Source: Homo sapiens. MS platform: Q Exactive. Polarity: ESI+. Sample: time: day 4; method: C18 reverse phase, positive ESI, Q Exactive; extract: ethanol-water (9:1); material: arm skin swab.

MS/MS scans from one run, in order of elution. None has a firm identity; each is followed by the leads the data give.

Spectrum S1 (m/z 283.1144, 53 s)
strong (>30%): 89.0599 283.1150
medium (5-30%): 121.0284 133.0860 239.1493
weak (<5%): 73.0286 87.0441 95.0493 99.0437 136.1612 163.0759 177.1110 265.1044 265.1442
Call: Best ion formula, uncertain: C12H20NaO6+. Estimated probability 0.52.
Annotated peaks: 73.0286 = C3H5O2+ | 87.0441 = C4H7O2+ loss of C8H13NaO4 | 89.0599 = C4H9O2+ loss of C8H11NaO4 | 95.0493 = C6H7O+ loss of C6H13NaO5 | 99.0437 = C5H7O2+ loss of C7H13NaO4 | 121.0284 = C7H5O2+ loss of C5H15NaO4 | 133.0860 = C6H13O3+ loss of C6H7NaO3 | 163.0759 = C10H11O2+ loss of C2H9NaO4 | 265.1044 = C12H18NaO5+ loss of H2O | 283.1150 = C12H20NaO6+ precursor

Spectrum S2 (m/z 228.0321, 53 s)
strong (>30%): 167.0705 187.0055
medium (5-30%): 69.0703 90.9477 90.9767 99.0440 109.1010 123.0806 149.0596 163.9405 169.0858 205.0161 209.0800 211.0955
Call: Fragments with one fitting formula: 99.0440 C5H7O2+, 69.0703 C5H9+.

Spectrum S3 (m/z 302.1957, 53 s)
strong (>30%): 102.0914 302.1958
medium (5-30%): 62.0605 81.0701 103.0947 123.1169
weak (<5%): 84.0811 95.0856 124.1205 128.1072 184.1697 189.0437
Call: Tentatively CC1(C)CC(OC(=O)CCC(=O)O)CC(C)(C)N1CCO (C15H27NO5, [M+H]+). Estimated probability 0.66.
Possible structures for C15H27NO5 [M+H]+ (probability): CC1(C)CC(OC(=O)CCC(=O)O)CC(C)(C)N1CCO: 0.66 | CC1(C)CC(O)CC(C)(C)N1CCOC(=O)CCC(=O)O: 0.05 | CCON1C(C)(C)CC(OC(=O)CCC(=O)O)CC1(C)C: 0.04 | CC(O)N1C(C)(C)CC(OC(=O)CCC(=O)O)CC1(C)C: 0.03 | not listed: 0.22
Annotated peaks: 62.0605 = C2H8NO+ | 81.0701 = C6H9+ | 102.0914 = C5H12NO+ | 123.1169 = C9H15+ loss of C6H13NO5 | 302.1958 = C15H28NO5+ precursor
